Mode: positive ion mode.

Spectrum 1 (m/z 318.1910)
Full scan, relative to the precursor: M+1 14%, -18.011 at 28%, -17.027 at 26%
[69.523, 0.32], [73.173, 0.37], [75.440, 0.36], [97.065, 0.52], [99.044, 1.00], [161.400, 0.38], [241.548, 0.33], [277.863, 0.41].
Best ion formula, uncertain: C15H28NO6+. Much of the strong signal is not assigned to this ion. Elutes at 838 s. Energy setting: 30.

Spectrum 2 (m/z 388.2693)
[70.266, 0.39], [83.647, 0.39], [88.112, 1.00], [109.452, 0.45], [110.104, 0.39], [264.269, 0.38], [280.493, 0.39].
Best ion formula, uncertain: C20H38NO6+. This scan alone may not settle the call. Much of the strong signal is not assigned to this ion. The spectrum may be mixed. Elutes at 837 s. Energy setting: 30.

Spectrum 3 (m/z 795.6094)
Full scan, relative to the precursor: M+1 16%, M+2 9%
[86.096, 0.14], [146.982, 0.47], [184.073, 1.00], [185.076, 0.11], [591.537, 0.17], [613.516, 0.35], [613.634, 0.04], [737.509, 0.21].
Likely the lipid PC O-38:5 (C46H84NO7P, [M+H]+). The selected precursor is its M+1 isotope peak. Elutes at 839 s. Energy setting: 30.

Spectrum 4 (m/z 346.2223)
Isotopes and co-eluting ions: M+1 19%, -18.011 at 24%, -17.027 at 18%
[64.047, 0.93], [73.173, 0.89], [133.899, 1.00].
Best ion formula, uncertain: C17H32NO6+. This scan alone may not settle the call. Much of the strong signal is not assigned to this ion. Elutes at 836 s. Energy setting: 30.

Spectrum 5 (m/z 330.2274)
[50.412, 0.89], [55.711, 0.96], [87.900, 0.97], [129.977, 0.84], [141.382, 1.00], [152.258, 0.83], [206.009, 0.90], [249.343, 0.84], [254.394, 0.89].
Best ion formula, uncertain: C17H32NO5+. This scan alone may not settle the call. Much of the strong signal is not assigned to this ion. The spectrum may be mixed. Elutes at 836 s. Energy setting: 30.

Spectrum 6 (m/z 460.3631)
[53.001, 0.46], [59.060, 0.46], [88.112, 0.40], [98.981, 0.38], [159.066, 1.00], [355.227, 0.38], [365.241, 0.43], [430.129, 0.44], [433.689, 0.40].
The ion is C25H50NO6+. This scan alone may not settle the call. Much of the strong signal is not assigned to this ion. The spectrum may be mixed. Elutes at 840 s. Energy setting: 30.

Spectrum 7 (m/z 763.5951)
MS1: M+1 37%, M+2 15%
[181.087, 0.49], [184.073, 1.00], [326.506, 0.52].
Tentatively the lipid PC 33:1 (C41H80NO8P, [M+NH4]+). This scan alone may not settle the call. Elutes at 836 s. Energy setting: 30.
Assigned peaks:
- m/z 184.073 C5H15NO4P+

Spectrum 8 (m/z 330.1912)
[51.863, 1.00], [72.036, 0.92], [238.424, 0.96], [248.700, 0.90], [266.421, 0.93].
Best ion formula, uncertain: C16H28NO6+. This scan alone may not settle the call. Much of the strong signal is not assigned to this ion. The spectrum may be mixed. Elutes at 837 s. Energy setting: 30.

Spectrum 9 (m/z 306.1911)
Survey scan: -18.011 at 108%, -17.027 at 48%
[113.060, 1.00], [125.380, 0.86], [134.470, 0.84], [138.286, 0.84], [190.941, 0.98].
Best ion formula, uncertain: C14H28NO6+. This scan alone may not settle the call. Much of the strong signal is not assigned to this ion. Elutes at 837 s. Energy setting: 30.

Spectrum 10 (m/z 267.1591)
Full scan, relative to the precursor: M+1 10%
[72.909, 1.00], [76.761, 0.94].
The ion is C15H23O4+. This scan alone may not settle the call. Much of the strong signal is not assigned to this ion. Elutes at 836 s. Energy setting: 30.

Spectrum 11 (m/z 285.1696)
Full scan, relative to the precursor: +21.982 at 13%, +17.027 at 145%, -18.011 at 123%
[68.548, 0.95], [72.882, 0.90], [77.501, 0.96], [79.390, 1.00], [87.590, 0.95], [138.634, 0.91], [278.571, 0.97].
Best ion formula, uncertain: C15H25O5+. Another ion of the same compound would help confirm this. Much of the strong signal is not assigned to this ion. Elutes at 838 s. Energy setting: 30.

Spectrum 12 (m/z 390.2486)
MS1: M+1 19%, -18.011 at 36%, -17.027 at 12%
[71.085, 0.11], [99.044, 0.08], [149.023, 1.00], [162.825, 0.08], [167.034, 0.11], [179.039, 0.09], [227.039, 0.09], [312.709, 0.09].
Small ions: 99.044 C5H7O2+, 71.085 C5H11+. Formula: undetermined. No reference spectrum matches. Elutes at 838 s. Energy setting: 30.

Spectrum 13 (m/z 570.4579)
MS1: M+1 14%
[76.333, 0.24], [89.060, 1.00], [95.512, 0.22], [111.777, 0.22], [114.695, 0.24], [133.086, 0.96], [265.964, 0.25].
Ion C29H64NO9+, likely [M+NH4]+ of C29H60O9; structure open. This scan alone may not settle the call. Elutes at 835 s. Energy setting: 30.
Ranked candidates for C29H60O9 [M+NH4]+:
- CCCCCCCCCCCCCOCCOCCOCCOCCOCCOCCOCCOCCO (0.29)
- CC(C)CCCCCCCCCCOCCOCCOCCOCCOCCOCCOCCOCCO (0.04)
- CCCCCCCCCCCCOCC(C)OCCOCCOCCOCCOCCOCCOCCO (0.03)
- other (0.64)
Assigned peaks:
- m/z 89.060 C4H9O2+
- m/z 133.086 C6H13O3+

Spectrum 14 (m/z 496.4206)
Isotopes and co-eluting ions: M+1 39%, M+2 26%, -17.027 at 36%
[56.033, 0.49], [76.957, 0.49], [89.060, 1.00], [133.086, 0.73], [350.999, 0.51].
Ion C26H58NO7+, likely [M+NH4]+ of C26H54O7; structure open. This scan alone may not settle the call. Elutes at 837 s. Energy setting: 30.
Ranked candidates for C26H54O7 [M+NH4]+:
- 3,6,9,12,15,18-Hexaoxadotriacontan-1-ol, CCCCCCCCCCCCCCOCCOCCOCCOCCOCCOCCO (0.28)
- CCCCCCCCCCCCC(C)OCCOCCOCCOCCOCCOCCO (in silico) (0.05)
- other (0.67)

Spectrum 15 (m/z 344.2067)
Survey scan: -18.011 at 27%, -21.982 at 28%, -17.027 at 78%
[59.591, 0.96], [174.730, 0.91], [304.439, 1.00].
Best ion formula, uncertain: C17H30NO6+. Another ion of the same compound would help confirm this. Much of the strong signal is not assigned to this ion. Elutes at 835 s. Energy setting: 30.

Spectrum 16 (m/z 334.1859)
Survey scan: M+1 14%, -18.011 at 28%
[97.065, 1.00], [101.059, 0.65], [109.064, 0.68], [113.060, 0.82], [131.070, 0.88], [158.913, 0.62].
Best ion formula, uncertain: C15H28NO7+. This scan alone may not settle the call. Elutes at 840 s. Energy setting: 30.
Assigned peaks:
- m/z 97.065 C6H9O+
- m/z 101.059 C5H9O2+
- m/z 109.064 C7H9O+
- m/z 113.060 C6H9O2+
- m/z 131.070 C6H11O3+

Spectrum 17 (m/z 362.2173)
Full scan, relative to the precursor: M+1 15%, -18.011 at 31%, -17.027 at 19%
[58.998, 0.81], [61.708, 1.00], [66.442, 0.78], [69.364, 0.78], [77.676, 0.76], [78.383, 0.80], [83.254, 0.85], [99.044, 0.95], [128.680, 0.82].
Best ion formula, uncertain: C17H32NO7+. This scan alone may not settle the call. Much of the strong signal is not assigned to this ion. Elutes at 838 s. Energy setting: 30.

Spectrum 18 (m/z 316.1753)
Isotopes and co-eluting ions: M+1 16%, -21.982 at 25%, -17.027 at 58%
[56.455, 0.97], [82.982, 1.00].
Best ion formula, uncertain: C15H26NO6+. This scan alone may not settle the call. Much of the strong signal is not assigned to this ion. Elutes at 837 s. Energy setting: 30.

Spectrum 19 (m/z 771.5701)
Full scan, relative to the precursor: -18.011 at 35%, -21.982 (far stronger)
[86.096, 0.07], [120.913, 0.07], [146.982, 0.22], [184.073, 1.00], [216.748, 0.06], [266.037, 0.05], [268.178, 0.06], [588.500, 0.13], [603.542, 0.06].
Best ion formula, uncertain: C43H81NO8P+. Elutes at 837 s. Energy setting: 30.

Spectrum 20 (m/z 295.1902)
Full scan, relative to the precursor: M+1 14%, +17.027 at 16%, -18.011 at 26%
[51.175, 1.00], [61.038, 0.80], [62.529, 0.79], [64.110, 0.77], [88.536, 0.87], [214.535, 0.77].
Best ion formula, uncertain: C17H27O4+. This scan alone may not settle the call. Much of the strong signal is not assigned to this ion. Elutes at 837 s. Energy setting: 30.

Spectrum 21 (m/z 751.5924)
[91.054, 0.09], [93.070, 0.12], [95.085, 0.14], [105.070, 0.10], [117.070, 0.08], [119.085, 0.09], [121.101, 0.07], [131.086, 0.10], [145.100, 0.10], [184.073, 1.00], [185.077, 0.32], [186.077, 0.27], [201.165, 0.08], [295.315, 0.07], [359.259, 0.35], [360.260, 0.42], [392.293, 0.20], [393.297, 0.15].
Small ions: 121.101 C9H13+, 119.085 C9H11+, 117.070 C9H9+, 105.070 C8H9+, 95.085 C7H11+, 93.070 C7H9+, 91.054 C7H7+. Formula: undetermined. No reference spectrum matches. The spectrum may be mixed. Elutes at 835 s. Energy setting: 30.

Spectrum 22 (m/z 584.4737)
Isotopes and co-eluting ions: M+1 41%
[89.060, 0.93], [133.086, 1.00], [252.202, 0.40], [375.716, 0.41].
[M+NH4]+ of C30H62O9; a weak lead is CCCCCCCCCCCCCCOCCOCCOCCOCCOCCOCCOCCOCCO or something close to it. This scan alone may not settle the call. Elutes at 836 s. Energy setting: 30.
Ranked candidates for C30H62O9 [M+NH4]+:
- CCCCCCCCCCCCCCOCCOCCOCCOCCOCCOCCOCCOCCO (0.28)
- CCCCCCCCOCCOCCOCCOCCOCCOCCOCCOCCOCCCCCC (0.03)
- CCCCCCCOCCOCCOCCOCCOCCOCCOCCOCCOCCCCCCC (0.03)
- other (0.66)
Assigned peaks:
- m/z 89.060 C4H9O2+
- m/z 133.086 C6H13O3+

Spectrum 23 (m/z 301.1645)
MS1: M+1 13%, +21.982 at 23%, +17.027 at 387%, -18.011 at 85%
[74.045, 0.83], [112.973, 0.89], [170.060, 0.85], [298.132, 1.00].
Best ion formula, uncertain: C15H25O6+. Another ion of the same compound would help confirm this. Much of the strong signal is not assigned to this ion. Elutes at 839 s. Energy setting: 30.

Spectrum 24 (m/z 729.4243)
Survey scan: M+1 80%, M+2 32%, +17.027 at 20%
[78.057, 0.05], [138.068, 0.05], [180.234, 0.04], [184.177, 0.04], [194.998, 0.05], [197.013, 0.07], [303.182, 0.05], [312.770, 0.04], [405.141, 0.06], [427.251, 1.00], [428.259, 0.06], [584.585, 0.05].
Formula: undetermined. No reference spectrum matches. Elutes at 838 s. Energy setting: 30.

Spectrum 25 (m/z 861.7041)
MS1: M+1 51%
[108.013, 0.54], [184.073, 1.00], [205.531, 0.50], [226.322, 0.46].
Best ion formula, uncertain: C48H98N2O8P+. This scan alone may not settle the call. Elutes at 838 s. Energy setting: 30.

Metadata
Instrument: Thermo Orbitrap ID-X Tribrid
Run type: pooled QC
Method: positive mode lipidomics, C18
Run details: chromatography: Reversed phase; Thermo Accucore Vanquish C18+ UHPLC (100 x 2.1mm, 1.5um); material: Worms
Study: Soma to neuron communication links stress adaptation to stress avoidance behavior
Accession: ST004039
